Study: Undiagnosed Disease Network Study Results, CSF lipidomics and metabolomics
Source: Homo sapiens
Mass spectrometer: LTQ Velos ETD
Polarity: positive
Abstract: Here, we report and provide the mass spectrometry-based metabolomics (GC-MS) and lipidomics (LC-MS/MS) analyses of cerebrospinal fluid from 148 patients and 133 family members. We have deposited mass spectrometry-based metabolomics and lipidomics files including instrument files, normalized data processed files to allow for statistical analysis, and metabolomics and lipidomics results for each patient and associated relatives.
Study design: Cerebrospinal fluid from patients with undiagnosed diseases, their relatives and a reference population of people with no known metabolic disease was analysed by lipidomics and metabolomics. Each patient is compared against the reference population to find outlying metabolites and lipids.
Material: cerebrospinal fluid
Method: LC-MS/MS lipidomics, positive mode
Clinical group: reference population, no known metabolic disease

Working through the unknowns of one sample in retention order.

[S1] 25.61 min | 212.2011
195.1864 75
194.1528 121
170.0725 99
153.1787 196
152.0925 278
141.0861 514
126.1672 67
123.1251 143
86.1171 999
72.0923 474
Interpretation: Tentative composition C13H26NO+. Much of the strong signal is not assigned to this ion.

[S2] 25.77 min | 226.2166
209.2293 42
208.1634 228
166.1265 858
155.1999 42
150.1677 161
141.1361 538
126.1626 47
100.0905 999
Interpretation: Tentative composition C14H28NO+. This scan alone may not settle the call. Much of the strong signal is not assigned to this ion.

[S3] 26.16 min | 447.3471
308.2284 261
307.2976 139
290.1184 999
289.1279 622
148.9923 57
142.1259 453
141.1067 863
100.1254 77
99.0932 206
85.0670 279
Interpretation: Tentative composition C28H47O4+. This scan alone may not settle the call. Much of the strong signal is not assigned to this ion.
